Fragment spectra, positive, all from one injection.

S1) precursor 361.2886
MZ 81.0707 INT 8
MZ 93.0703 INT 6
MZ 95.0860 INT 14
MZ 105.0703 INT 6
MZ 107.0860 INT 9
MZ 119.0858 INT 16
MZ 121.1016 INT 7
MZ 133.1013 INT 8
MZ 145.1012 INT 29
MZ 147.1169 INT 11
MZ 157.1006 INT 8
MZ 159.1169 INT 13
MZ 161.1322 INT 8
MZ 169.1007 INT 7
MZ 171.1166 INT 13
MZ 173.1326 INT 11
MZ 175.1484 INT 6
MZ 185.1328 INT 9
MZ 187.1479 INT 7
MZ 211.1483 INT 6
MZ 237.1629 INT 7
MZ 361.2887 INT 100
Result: Tentative composition C27H37+. Collision energy 27.5.
Annotated peaks: m/z 81.0707 C6H9+; m/z 93.0703 C7H9+; m/z 95.0860 C7H11+; m/z 105.0703 C8H9+; m/z 107.0860 C8H11+; m/z 119.0858 C9H11+; m/z 121.1016 C9H13+; m/z 133.1013 C10H13+; m/z 145.1012 C11H13+; m/z 147.1169 C11H15+; m/z 157.1006 C12H13+; m/z 159.1169 C12H15+; m/z 161.1322 C12H17+; m/z 169.1007 C13H13+; m/z 171.1166 C13H15+; m/z 173.1326 C13H17+; m/z 175.1484 C13H19+; m/z 185.1328 C14H17+; m/z 187.1479 C14H19+; m/z 211.1483 C16H19+; m/z 361.2887 precursor

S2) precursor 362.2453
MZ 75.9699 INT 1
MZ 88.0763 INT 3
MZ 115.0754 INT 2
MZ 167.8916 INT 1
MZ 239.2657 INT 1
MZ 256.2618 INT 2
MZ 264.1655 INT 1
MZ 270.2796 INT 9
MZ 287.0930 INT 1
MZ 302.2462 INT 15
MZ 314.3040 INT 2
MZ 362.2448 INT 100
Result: Low-mass fragments fit 115.0754 C6H11O2+, 88.0763 C4H10NO+. Formula candidates: C18H37NO4P+ (score 0.23, explains 55%). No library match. Collision energy 27.5.

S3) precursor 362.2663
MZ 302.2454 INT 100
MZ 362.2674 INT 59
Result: Likely formula C20H37NO3 ([M+Na]+, ion C20H37NNaO3+). Collision energy 27.5.
Annotated peaks: m/z 302.2454 C18H33NNaO+; m/z 362.2674 precursor
Ranked candidates for C20H37NO3 [M+Na]+: [(Z,2S,3R)-2-acetamidohexadec-9-en-3-yl] acetate, CCCCCCC=CCCCCCC(OC(C)=O)C(C)NC(C)=O, p=0.08; [(Z,2S,3R)-2-acetamidohexadec-11-en-3-yl] acetate, CCCCC=CCCCCCCCC(OC(C)=O)C(C)NC(C)=O, p=0.04; other, p=0.88

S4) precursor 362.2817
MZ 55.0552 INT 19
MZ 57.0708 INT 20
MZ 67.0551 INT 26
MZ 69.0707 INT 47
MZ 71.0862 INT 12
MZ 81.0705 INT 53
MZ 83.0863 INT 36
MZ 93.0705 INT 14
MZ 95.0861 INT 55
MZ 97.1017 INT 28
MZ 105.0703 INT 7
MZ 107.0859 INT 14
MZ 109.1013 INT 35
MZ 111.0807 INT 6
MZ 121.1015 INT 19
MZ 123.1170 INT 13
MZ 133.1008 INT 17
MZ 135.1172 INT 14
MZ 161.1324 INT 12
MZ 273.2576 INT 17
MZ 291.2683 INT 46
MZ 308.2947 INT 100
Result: Low-mass fragments fit 161.1324 C12H17+, 135.1172 C10H15+, 133.1008 C10H13+, 123.1170 C9H15+, 121.1015 C9H13+, 111.0807 C7H11O+, 109.1013 C8H13+, 107.0859 C8H11+, 105.0703 C8H9+, 97.1017 C7H13+, 95.0861 C7H11+, 93.0705 C7H9+, 83.0863 C6H11+, 81.0705 C6H9+, 71.0862 C5H11+. No confident formula. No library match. Collision energy 27.5.

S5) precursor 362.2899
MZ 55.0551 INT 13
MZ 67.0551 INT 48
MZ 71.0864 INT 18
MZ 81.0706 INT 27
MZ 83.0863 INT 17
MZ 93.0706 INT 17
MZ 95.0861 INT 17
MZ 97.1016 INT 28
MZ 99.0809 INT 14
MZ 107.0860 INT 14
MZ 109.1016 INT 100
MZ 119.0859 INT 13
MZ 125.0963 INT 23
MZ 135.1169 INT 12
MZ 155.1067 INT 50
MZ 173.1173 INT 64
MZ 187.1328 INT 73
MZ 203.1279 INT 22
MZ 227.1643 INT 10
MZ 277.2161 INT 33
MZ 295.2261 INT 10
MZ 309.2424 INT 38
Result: Likely formula C19H36O5 ([M+NH4]+, ion C19H40NO5+). Class: Fatty Acyls. Collision energy 27.5.
Annotated peaks: m/z 55.0551 C4H7+; m/z 67.0551 C5H7+; m/z 71.0864 C5H11+; m/z 81.0706 C6H9+; m/z 83.0863 C6H11+; m/z 93.0706 C7H9+; m/z 95.0861 C7H11+; m/z 97.1016 C7H13+; m/z 99.0809 C6H11O+; m/z 107.0860 C8H11+; m/z 109.1016 C8H13+; m/z 119.0859 C9H11+; m/z 125.0963 C8H13O+; m/z 135.1169 C10H15+; m/z 155.1067 C9H15O2+; m/z 173.1173 C9H17O3+; m/z 187.1328 C10H19O3+; m/z 203.1279 C10H19O4+; m/z 277.2161 C18H29O2+; m/z 309.2424 C19H33O3+

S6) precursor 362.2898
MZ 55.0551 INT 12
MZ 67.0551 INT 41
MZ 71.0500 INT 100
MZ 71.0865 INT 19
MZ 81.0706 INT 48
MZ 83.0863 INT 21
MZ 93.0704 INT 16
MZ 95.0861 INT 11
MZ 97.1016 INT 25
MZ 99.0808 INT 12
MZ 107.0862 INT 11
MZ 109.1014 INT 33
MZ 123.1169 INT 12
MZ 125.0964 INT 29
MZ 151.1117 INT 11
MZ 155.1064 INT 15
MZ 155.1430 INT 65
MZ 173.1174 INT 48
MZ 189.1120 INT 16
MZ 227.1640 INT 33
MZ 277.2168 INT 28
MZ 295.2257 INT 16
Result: Tentatively the lipid FA 19:1;O3 (C19H36O5, [M+NH4]+). Collision energy 27.5.
Annotated peaks: m/z 55.0551 C4H7+; m/z 67.0551 C5H7+; m/z 71.0500 C4H7O+; m/z 71.0865 C5H11+; m/z 81.0706 C6H9+; m/z 83.0863 C6H11+; m/z 93.0704 C7H9+; m/z 95.0861 C7H11+; m/z 97.1016 C7H13+; m/z 99.0808 C6H11O+; m/z 107.0862 C8H11+; m/z 109.1014 C8H13+; m/z 123.1169 C9H15+; m/z 125.0964 C8H13O+; m/z 151.1117 C10H15O+; m/z 155.1064 C9H15O2+; m/z 155.1430 C10H19O+; m/z 173.1174 C9H17O3+; m/z 189.1120 C9H17O4+; m/z 277.2168 C18H29O2+

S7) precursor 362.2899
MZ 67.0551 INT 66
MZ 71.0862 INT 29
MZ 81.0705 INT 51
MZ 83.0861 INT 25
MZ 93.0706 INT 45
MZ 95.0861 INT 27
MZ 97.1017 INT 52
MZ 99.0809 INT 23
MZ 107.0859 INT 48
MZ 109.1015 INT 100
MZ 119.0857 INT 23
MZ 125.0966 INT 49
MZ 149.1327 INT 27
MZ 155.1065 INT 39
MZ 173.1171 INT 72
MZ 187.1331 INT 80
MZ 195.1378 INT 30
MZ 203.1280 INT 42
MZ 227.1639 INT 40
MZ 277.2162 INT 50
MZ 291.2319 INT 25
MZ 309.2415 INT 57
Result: Likely formula C19H36O5 ([M+NH4]+, ion C19H40NO5+). Class: Fatty Acyls. Collision energy 27.5.
Annotated peaks: m/z 67.0551 C5H7+; m/z 71.0862 C5H11+; m/z 81.0705 C6H9+; m/z 83.0861 C6H11+; m/z 93.0706 C7H9+; m/z 95.0861 C7H11+; m/z 97.1017 C7H13+; m/z 99.0809 C6H11O+; m/z 107.0859 C8H11+; m/z 109.1015 C8H13+; m/z 119.0857 C9H11+; m/z 125.0966 C8H13O+; m/z 149.1327 C11H17+; m/z 155.1065 C9H15O2+; m/z 173.1171 C9H17O3+; m/z 187.1331 C10H19O3+; m/z 195.1378 C12H19O2+; m/z 203.1280 C10H19O4+; m/z 277.2162 C18H29O2+; m/z 291.2319 C19H31O2+

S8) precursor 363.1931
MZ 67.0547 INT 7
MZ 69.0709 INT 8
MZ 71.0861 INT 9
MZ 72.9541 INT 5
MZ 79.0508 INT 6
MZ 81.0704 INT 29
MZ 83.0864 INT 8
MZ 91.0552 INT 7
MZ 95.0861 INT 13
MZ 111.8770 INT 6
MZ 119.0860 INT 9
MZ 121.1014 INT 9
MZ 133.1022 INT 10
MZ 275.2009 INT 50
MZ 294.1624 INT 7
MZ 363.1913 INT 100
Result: Low-mass fragments fit 121.1014 C9H13+, 119.0860 C9H11+, 95.0861 C7H11+, 81.0704 C6H9+, 71.0861 C5H11+, 67.0547 C5H7+. Formula candidates: C22H28NaO3+ (score 0.16, explains 62%). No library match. Collision energy 27.5.

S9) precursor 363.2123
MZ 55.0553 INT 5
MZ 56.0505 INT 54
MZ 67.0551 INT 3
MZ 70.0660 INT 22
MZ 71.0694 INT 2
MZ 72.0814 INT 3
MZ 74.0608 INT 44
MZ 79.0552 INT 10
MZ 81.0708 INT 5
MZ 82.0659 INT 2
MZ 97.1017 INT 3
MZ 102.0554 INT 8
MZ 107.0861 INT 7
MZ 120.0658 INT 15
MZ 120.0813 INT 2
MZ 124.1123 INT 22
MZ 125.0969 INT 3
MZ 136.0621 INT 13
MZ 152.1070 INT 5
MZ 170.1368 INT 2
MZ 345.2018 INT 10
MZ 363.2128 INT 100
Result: Losses from the precursor: H2O to 345.2018. Low-mass fragments fit 152.1070 C9H14NO+, 136.0621 C5H6N5+, 124.1123 C8H14N+, 120.0658 C4H10NO3+, 107.0861 C8H11+, 102.0554 C4H8NO2+, 97.1017 C7H13+, 72.0814 C4H10N+. Often a marker: 136.0621 (protonated adenine); isomers are possible. No confident formula. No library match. Collision energy 27.5.

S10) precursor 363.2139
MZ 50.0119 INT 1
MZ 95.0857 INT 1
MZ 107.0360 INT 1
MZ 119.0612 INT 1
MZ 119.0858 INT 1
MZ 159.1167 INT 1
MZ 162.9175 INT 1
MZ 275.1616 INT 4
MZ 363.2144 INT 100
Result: Tentative composition C19H32NaO5+. Collision energy 27.5.
Annotated peaks: m/z 95.0857 C7H11+; m/z 119.0858 C9H11+; m/z 159.1167 C12H15+; m/z 275.1616 C15H24NaO3+; m/z 363.2144 precursor
Ranked candidates for C19H32O5 [M+Na]+: CCCC(=O)OCC1(CO)CC(=CCC(C(C)C)C(C)C)C(=O)O1, p=0.44; other, p=0.56

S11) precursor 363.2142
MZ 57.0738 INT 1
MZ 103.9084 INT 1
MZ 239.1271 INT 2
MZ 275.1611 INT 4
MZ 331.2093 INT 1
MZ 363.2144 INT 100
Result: Tentative composition C19H32NaO5+. Collision energy 27.5.

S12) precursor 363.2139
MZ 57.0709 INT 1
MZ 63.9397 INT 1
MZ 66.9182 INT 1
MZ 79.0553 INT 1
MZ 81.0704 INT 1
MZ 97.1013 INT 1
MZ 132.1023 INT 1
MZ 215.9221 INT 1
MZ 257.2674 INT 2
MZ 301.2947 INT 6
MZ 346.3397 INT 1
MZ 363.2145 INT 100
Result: Low-mass fragments fit 132.1023 C6H14NO2+, 97.1013 C7H13+, 81.0704 C6H9+. No confident formula. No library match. Collision energy 27.5.

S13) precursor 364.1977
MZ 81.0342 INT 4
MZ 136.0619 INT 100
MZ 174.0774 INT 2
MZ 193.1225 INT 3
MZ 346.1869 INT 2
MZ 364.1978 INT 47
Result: Tentative composition C17H26N5O4+. Collision energy 27.5.
Annotated peaks: m/z 136.0619 C5H6N5+; m/z 364.1978 precursor

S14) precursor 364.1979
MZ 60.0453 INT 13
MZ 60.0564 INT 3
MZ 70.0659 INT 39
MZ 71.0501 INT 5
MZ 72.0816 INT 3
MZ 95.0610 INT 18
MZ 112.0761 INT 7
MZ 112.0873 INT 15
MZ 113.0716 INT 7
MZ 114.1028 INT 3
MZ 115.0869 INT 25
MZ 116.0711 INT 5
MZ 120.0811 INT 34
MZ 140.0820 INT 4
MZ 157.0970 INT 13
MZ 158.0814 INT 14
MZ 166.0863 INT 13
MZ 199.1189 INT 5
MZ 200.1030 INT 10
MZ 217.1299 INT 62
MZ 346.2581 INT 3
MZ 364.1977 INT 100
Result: [M+H]+ of C17H25N5O4; a weak lead is CC(=O)NC(CCCN=C(N)N)C(=O)NC(Cc1ccccc1)C(=O)O or something close to it. Class: Polypeptides. Collision energy 27.5.
Annotated peaks: m/z 60.0453 C2H6NO+; m/z 70.0659 C4H8N+; m/z 71.0501 C4H7O+; m/z 72.0816 C4H10N+; m/z 95.0610 C5H7N2+; m/z 112.0761 C6H10NO+; m/z 112.0873 C5H10N3+; m/z 113.0716 C5H9N2O+; m/z 114.1028 C5H12N3+; m/z 115.0869 C5H11N2O+; m/z 116.0711 C5H10NO2+; m/z 120.0811 C8H10N+; m/z 140.0820 C6H10N3O+; m/z 157.0970 C7H13N2O2+; m/z 158.0814 C7H12NO3+; m/z 166.0863 C9H12NO2+; m/z 199.1189 C8H15N4O2+; m/z 200.1030 C8H14N3O3+; m/z 217.1299 C8H17N4O3+; m/z 364.1977 precursor
Ranked candidates for C17H25N5O4 [M+H]+: CC(=O)NC(CCCN=C(N)N)C(=O)NC(Cc1ccccc1)C(=O)O, p=0.41; other, p=0.59

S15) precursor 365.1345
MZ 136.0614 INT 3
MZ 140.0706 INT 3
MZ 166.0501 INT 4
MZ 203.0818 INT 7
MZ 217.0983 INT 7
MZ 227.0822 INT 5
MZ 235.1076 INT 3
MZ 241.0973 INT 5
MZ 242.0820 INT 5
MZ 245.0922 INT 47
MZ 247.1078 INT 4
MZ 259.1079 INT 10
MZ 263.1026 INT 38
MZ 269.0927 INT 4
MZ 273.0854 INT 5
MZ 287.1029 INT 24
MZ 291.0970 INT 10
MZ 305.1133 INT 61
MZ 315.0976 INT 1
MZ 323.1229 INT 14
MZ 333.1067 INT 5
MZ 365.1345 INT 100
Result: Likely formula C17H20N2O7 ([M+H]+, ion C17H21N2O7+). Collision energy 27.5.
Annotated peaks: m/z 136.0614 C4H10NO4+; m/z 140.0706 C7H10NO2+; m/z 166.0501 C8H8NO3+; m/z 203.0818 C11H11N2O2+; m/z 217.0983 C12H13N2O2+; m/z 227.0822 C13H11N2O2+; m/z 235.1076 C12H15N2O3+; m/z 241.0973 C14H13N2O2+; m/z 242.0820 C14H12NO3+; m/z 245.0922 C13H13N2O3+; m/z 247.1078 C13H15N2O3+; m/z 259.1079 C14H15N2O3+; m/z 263.1026 C13H15N2O4+; m/z 269.0927 C15H13N2O3+; m/z 287.1029 C15H15N2O4+; m/z 305.1133 C15H17N2O5+; m/z 365.1345 precursor

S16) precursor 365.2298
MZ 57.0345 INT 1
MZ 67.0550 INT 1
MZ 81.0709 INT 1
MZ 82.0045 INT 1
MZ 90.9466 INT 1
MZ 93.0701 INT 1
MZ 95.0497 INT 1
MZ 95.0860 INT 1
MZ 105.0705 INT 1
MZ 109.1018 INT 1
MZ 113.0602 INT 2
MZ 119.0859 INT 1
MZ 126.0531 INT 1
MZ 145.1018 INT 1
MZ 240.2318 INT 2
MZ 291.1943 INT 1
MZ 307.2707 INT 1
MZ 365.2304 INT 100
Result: Low-mass fragments fit 145.1018 C11H13+, 119.0859 C9H11+, 113.0602 C6H9O2+, 109.1018 C8H13+, 105.0705 C8H9+, 95.0860 C7H11+, 95.0497 C6H7O+, 93.0701 C7H9+. No confident formula. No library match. Collision energy 27.5.

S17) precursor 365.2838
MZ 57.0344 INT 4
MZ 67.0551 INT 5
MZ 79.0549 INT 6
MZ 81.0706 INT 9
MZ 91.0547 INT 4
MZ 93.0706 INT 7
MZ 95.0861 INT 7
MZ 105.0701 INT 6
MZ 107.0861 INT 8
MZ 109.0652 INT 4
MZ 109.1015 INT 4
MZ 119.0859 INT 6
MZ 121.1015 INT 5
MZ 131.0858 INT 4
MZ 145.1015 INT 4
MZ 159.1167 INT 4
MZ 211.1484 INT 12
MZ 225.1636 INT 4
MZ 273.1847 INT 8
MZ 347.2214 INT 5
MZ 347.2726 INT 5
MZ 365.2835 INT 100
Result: Tentative composition C26H37O+. Collision energy 27.5.
Annotated peaks: m/z 57.0344 C3H5O+; m/z 67.0551 C5H7+; m/z 79.0549 C6H7+; m/z 81.0706 C6H9+; m/z 91.0547 C7H7+; m/z 93.0706 C7H9+; m/z 95.0861 C7H11+; m/z 105.0701 C8H9+; m/z 107.0861 C8H11+; m/z 109.0652 C7H9O+; m/z 109.1015 C8H13+; m/z 119.0859 C9H11+; m/z 121.1015 C9H13+; m/z 131.0858 C10H11+; m/z 145.1015 C11H13+; m/z 159.1167 C12H15+; m/z 211.1484 C16H19+; m/z 225.1636 C17H21+; m/z 365.2835 precursor

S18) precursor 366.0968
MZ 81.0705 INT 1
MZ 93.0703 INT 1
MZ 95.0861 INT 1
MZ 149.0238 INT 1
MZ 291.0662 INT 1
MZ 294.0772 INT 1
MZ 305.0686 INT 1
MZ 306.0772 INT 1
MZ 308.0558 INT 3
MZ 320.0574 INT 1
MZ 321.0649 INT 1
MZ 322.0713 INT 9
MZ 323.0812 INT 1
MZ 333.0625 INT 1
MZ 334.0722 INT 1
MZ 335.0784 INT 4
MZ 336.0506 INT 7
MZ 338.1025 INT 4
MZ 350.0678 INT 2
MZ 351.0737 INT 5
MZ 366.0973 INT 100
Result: Likely formula C20H15NO6 ([M+H]+, ion C20H16NO6+). Collision energy 27.5.
Annotated peaks: m/z 81.0705 C6H9+; m/z 93.0703 C7H9+; m/z 149.0238 C8H5O3+; m/z 291.0662 C18H11O4+; m/z 294.0772 C17H12NO4+; m/z 305.0686 C18H11NO4+•; m/z 306.0772 C18H12NO4+; m/z 308.0558 C17H10NO5+; m/z 322.0713 C18H12NO5+; m/z 334.0722 C19H12NO5+; m/z 335.0784 C19H13NO5+•; m/z 336.0506 C18H10NO6+; m/z 338.1025 C19H16NO5+; m/z 350.0678 C19H12NO6+; m/z 351.0737 C19H13NO6+•; m/z 366.0973 precursor

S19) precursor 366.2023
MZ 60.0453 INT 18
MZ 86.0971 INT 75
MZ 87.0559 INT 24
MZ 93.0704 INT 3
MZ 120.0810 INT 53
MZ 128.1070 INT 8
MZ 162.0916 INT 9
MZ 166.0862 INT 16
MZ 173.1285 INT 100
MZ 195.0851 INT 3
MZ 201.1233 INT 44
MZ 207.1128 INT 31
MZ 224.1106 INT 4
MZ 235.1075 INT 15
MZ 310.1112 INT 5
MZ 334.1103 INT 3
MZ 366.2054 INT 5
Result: [M+H]+ of C18H27N3O5; a weak lead is Ser-Leu-Phe, CC(C)CC(NC(=O)C(N)CO)C(=O)NC(Cc1ccccc1)C(=O)O or something close to it. Class: Polypeptides. Collision energy 27.5.
Annotated peaks: m/z 60.0453 C2H6NO+; m/z 86.0971 C5H12N+; m/z 87.0559 C3H7N2O+; m/z 120.0810 C8H10N+; m/z 128.1070 C7H14NO+; m/z 162.0916 C10H12NO+; m/z 166.0862 C9H12NO2+; m/z 173.1285 C8H17N2O2+; m/z 201.1233 C9H17N2O3+; m/z 207.1128 C11H15N2O2+; m/z 235.1075 C12H15N2O3+; m/z 366.2054 precursor
Ranked candidates for C18H27N3O5 [M+H]+: Ser-Leu-Phe, CC(C)CC(NC(=O)C(N)CO)C(=O)NC(Cc1ccccc1)C(=O)O, p=0.26; Ser-Ile-Phe, CCC(C)C(NC(=O)C(N)CO)C(=O)NC(Cc1ccccc1)C(=O)O, p=0.07; other, p=0.67

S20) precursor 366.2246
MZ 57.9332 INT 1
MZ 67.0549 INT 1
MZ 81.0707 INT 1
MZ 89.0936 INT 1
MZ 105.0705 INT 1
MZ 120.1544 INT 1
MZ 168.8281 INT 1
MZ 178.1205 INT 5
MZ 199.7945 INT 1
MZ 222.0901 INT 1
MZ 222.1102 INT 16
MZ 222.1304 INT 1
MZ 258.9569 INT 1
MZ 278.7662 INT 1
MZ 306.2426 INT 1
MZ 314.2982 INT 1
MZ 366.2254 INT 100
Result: Tentative composition C18H33NNaO5+. Collision energy 27.5.
Annotated peaks: m/z 67.0549 C5H7+; m/z 81.0707 C6H9+; m/z 105.0705 C8H9+; m/z 178.1205 C9H17NNaO+; m/z 222.1102 C10H17NNaO3+; m/z 366.2254 precursor

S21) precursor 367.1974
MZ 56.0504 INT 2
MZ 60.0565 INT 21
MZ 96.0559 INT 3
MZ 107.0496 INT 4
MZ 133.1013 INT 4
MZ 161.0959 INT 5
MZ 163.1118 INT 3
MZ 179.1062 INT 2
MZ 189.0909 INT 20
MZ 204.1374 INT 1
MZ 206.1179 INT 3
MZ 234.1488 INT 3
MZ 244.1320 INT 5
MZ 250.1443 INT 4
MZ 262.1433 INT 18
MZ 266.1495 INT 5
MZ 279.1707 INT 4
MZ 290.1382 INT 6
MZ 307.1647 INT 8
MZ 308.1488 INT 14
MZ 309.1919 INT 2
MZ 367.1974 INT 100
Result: Low-mass fragments fit 163.1118 C11H15O+, 133.1013 C10H13+, 107.0496 C7H7O+, 96.0559 C4H6N3+. Formula candidates: C17H27N4O5+ (score 0.34, explains 97%). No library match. Collision energy 27.5.

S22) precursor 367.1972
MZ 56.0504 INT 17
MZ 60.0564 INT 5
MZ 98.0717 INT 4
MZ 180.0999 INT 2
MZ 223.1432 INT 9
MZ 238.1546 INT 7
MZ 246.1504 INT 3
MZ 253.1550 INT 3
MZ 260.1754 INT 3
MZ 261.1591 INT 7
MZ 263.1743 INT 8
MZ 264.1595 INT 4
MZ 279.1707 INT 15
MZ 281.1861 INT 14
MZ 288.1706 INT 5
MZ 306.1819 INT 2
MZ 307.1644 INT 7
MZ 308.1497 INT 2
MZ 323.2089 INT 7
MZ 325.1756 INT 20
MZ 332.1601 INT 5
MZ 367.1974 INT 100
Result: Losses from the precursor: H2O + NH3 to 332.1601, CO2 to 323.2089, C5H7NO3 to 238.1546. Low-mass fragments fit 98.0717 C4H8N3+. No confident formula. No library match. Collision energy 27.5.

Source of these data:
Study organism: Astragalus membranaceus
MS platform: Q Exactive
Data set: Reference metabolome of Astragalus membranaceus, several tissues, redundant spectra removed
